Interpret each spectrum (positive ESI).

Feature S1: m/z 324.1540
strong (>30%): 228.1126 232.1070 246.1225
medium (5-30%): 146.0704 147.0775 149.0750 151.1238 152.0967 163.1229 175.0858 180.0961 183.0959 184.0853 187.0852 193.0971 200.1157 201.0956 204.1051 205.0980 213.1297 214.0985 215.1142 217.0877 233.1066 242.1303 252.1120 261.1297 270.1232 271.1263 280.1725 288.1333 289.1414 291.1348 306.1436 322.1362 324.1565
Precursor loses H2O to 306.1436, 2 H2O to 288.1333. Ranked ion formulas (unconfirmed): C15H22N3O5+ 0.58. If right, neutral C15H21N3O5, [M+H]+. If C15H22N3O5+: main product ions: 306.1436 C15H20N3O4+, 288.1333 C15H18N3O3+, 270.1232 C15H16N3O2+, 252.1120 C15H14N3O+, 246.1225 C13H16N3O2+, 232.1070 C12H14N3O2+, 228.1126 C13H14N3O+, 193.0971 C10H13N2O2+, 187.0852 C11H11N2O+, 175.0858 C10H11N2O+, 163.1229 C10H15N2+, 146.0704 C8H8N3+. It comes off at 3.3 min.

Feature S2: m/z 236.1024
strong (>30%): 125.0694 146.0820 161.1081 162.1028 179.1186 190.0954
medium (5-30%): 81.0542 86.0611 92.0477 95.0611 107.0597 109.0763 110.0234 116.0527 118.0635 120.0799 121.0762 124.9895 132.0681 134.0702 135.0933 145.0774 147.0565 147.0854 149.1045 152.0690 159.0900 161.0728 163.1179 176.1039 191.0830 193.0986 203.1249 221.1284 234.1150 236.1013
Ion formula probably C11H14N3O3+. This spectrum alone may not be enough to confirm it. It comes off at 3.3 min.

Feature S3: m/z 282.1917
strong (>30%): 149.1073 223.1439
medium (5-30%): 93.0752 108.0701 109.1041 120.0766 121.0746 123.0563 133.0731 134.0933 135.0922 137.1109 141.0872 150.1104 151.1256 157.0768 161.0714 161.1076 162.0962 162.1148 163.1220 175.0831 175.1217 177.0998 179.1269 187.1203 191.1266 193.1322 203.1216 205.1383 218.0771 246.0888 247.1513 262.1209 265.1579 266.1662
By mass alone: 163.1220 C10H15N2+, 149.1073 C9H13N2+. It comes off at 3.3 min.

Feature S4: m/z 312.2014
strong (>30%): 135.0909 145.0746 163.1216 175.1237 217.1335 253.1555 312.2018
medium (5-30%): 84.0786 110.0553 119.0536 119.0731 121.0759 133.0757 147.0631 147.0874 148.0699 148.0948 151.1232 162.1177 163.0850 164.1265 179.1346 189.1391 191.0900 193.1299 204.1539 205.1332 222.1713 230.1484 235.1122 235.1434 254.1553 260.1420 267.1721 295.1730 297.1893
By mass alone: 151.1232 C9H15N2+, 135.0909 C8H11N2+, 133.0757 C8H9N2+, 121.0759 C7H9N2+. It comes off at 3.4 min.

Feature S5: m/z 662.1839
strong (>30%): 162.0222 [C5H8NO3S+] 163.0378 [C9H7O3+] 179.0471 233.0589 308.0909
medium (5-30%): 76.0226 126.0549 [C6H8NO2+] 130.0483 145.0294 152.0552 [C4H10NO5+] 152.0968 164.0384 180.0533 181.0451 [C4H9N2O6+] 195.1740 [C13H23O+] 234.0573 245.0580 290.0927 293.0816 [C6H17N2O11+] 309.0923 310.0881 344.1632 660.2368 660.2756 662.1804 [C26H36N3O15S+ (precursor)]
weak (<5%): 116.0133 170.0237 205.0602 [C10H9N2O3+] 224.1014 [C10H14N3O3+] 235.0561 283.0690 312.2114 354.1047 [C22H16N3S+] 420.1652 483.1487 660.3358
Ion C26H36N3O15S+, likely [M+H]+ of C26H35N3O15S; structure open. Class: Carboxylic acids and derivatives. It comes off at 3.4 min.

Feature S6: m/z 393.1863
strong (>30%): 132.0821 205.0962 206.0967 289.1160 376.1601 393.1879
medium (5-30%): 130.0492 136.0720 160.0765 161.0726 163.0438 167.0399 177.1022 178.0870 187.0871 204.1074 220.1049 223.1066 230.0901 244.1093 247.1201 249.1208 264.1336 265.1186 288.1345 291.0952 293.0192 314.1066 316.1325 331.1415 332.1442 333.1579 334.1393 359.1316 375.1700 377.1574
Precursor loses NH3 to 376.1601. By mass alone: 130.0492 C5H8NO3+. It comes off at 3.4 min.

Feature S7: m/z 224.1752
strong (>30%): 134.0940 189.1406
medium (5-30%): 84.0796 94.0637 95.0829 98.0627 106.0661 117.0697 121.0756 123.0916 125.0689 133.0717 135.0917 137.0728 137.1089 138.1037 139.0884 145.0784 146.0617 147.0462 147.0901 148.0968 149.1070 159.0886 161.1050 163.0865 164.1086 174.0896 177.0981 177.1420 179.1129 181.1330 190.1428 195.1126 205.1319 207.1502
By mass alone: 149.1070 C9H13N2+, 135.0917 C8H11N2+, 123.0916 C7H11N2+, 121.0756 C7H9N2+. It comes off at 3.4 min.

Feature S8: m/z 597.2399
strong (>30%): 221.0912 [C11H13N2O3+] 222.0755 [C11H12NO4+] 239.1021 [C11H15N2O4+] 264.0860 [C13H14NO5+] 299.1241 [C13H19N2O6+]
medium (5-30%): 148.0781 166.0841 178.0856 [C10H12NO2+] 190.0963 [C10H12N3O+] 194.0815 [C10H12NO3+] 196.0963 [C10H14NO3+] 203.0833 220.0949 223.0793 236.0939 [C15H12N2O+•] 240.1042 246.0753 [C13H12NO4+] 247.0796 263.1038 [C16H13N3O+•] 265.0891 269.1142 281.1173 [C18H17O3+] 282.0969 [C13H16NO6+] 296.1313 300.1294 321.1119
weak (<5%): 204.0729 208.0867 [C13H10N3+] 210.0762 [C10H12NO4+] 225.0878 234.0713 [C7H12N3O6+] 237.0950 264.1448 283.1006 535.2366 [C25H35N4O9+ (CH2O3 lost)] 578.2541
Ion formula probably C26H37N4O12+. It comes off at 3.4 min.

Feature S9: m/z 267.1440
strong (>30%): 120.0806 [C8H10N+ (C4H9N3O3 lost)] 122.0960 [C8H12N+ (C4H7N3O3 lost)] 163.0388 [C9H7O3+ (C3H12N4 lost)] 164.1149 165.1022 [C9H13N2O+ (C3H6N2O2 lost)] 166.0861 [C9H12NO2+ (C3H7N3O lost)] 181.1452 [C9H17N4+ (C3H2O3 lost)] 208.1055 265.1539
medium (5-30%): 80.0502 [C5H6N+ (C7H13N3O3 lost)] 97.0789 105.0693 [C8H9+ (C4H10N4O3 lost)] 110.0618 114.1024 [C5H12N3+ (C7H7NO3 lost)] 117.0331 [C8H5O+ (C4H14N4O2 lost)] 118.0667 121.0857 122.0592 [C7H8NO+ (C5H11N3O2 lost)] 135.0423 [C6H5N3O+•] 135.0899 139.1221 [C8H15N2+ (C4H4N2O3 lost)] 145.0242 145.0747 [C9H9N2+ (C3H10N2O3 lost)] 147.0900 162.1010 164.0404 167.0904 175.1216 [C11H15N2+ (CH4N2O3 lost)] 184.0745 191.0821 207.1175 219.1112 225.1329 [C10H17N4O2+ (C2H2O lost)] 229.1300 [C9H17N4O3+ (C3H2 lost)] 249.1201 267.1439 [C12H19N4O3+ (precursor)]
Ion C12H19N4O3+, likely [M+H]+ of C12H18N4O3; structure open. It comes off at 3.5 min.

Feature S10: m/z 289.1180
strong (>30%): 107.0498 [C7H7O+ (C8H10N2O3 lost)] 123.0442 [C7H7O2+ (C8H10N2O2 lost)] 165.0625 225.1017 [C14H13N2O+ (CH2O2 + H2O lost)] 271.1068 [C15H15N2O3+ (H2O lost)]
medium (5-30%): 94.0675 101.0245 108.0471 116.0677 119.0576 120.0558 [C8H8O+•] 121.0737 133.0755 [C8H9N2+ (C7H8O4 lost)] 134.0618 134.0816 [C5H12NO3+ (C10H5NO lost)] 138.0539 [C7H8NO2+ (C8H9NO2 lost)] 147.0473 160.0829 161.1062 [C10H13N2+ (C5H4O4 lost)] 162.0901 [C10H12NO+ (C5H5NO3 lost)] 163.0855 [C9H11N2O+ (C6H6O3 lost)] 165.0939 171.0804 [C12H11O+ (C3H6N2O3 lost)] 183.0664 184.0766 187.0949 198.0915 [C13H12NO+ (C2H5NO3 lost)] 207.1126 [C11H15N2O2+ (C4H2O2 lost)] 212.0773 215.0913 217.1106 219.1317 226.1066 247.1497 260.1392 273.1187
Ion C15H17N2O4+, likely [M+H]+ of C15H16N2O4; structure open. It comes off at 3.5 min.
Possible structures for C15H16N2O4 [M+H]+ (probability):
Apaziquone, Cn1c(C=CCO)c(CO)c2c1C(=O)C=C(N1CC1)C2=O, p=46%
Cc1nn(C)c(Oc2cccc(CO)c2)c1C=CC(=O)O, p=3%
none of these, p=51%

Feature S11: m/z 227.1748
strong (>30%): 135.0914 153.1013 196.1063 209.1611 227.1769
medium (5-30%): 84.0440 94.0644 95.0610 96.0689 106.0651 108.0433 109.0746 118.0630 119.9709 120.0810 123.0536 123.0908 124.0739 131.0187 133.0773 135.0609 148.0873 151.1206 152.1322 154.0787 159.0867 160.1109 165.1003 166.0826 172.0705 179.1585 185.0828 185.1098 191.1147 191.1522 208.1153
Precursor loses 2 H2O to 191.1522. By mass alone: 123.0908 C7H11N2+, 94.0644 C6H8N+, 84.0440 C4H6NO+. It comes off at 3.5 min.

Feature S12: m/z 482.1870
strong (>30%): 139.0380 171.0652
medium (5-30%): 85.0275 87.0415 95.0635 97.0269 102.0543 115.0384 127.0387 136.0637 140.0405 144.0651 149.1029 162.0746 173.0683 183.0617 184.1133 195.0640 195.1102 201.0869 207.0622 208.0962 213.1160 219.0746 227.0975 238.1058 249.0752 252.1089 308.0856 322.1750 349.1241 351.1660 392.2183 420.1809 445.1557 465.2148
By mass alone: 144.0651 C6H10NO3+, 127.0387 C6H7O3+, 115.0384 C5H7O3+, 102.0543 C4H8NO2+, 85.0275 C4H5O2+. It comes off at 3.5 min.

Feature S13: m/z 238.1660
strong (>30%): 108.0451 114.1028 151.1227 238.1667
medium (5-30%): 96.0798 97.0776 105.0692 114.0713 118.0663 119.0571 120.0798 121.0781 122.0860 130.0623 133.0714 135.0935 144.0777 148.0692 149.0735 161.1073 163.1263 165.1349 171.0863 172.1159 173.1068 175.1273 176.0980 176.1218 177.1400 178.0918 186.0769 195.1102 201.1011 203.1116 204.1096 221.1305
Ion formula probably C11H20N5O+. Much of the strong signal is not assigned to this ion. It comes off at 3.5 min.

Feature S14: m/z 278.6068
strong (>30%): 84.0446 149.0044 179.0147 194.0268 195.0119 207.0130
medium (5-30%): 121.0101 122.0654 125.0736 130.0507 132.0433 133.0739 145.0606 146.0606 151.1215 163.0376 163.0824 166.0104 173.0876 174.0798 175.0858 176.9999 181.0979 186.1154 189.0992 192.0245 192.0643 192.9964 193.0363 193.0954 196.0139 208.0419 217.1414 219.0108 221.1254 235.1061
Unassigned. It comes off at 3.6 min.

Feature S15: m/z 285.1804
strong (>30%): 151.0859 [C8H11N2O+ (C6H14O3 lost)] 175.0855 193.0958 267.1692 [C14H23N2O3+ (H2O lost)] 285.1802 [C14H25N2O4+ (precursor)]
medium (5-30%): 95.0609 [C5H7N2+ (C9H18O4 lost)] 107.0600 [C6H7N2+ (C8H18O4 lost)] 133.0744 135.0552 [C7H7N2O+ (C7H18O3 lost)] 149.0703 [C8H9N2O+ (C6H16O3 lost)] 152.0887 163.0876 194.0989 207.1473 209.1288 [C11H17N2O2+ (C3H8O2 lost)] 210.1350 211.1073 [C10H15N2O3+ (C4H10O lost)] 229.1165 249.1582 [C14H21N2O2+ (2 H2O lost)] 268.1724
weak (<5%): 212.1115 225.1590 [C12H21N2O2+ (C2H4O2 lost)] 237.1573 250.1646
Ion formula probably C14H25N2O4+. It comes off at 3.6 min.

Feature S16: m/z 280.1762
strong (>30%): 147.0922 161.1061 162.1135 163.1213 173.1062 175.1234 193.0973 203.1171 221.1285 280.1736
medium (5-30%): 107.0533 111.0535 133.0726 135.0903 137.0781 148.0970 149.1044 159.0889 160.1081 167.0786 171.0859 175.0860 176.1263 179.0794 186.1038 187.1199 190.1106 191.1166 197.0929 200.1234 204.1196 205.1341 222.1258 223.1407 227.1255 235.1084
By mass alone: 173.1062 C11H13N2+, 161.1061 C10H13N2+, 148.0970 C6H14NO3+. Ranked ion formulas (unconfirmed): C13H22N5O2+ 0.14. It comes off at 3.6 min.

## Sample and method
Species: Solanum tuberosum
Mass spectrometer: maXis Impact
Material: potato tuber
Method: C18 reversed-phase, positive polarity, maXis Impact
Strain: Purple Majesty
Treatment: Fries
Flesh color: Purple
Study: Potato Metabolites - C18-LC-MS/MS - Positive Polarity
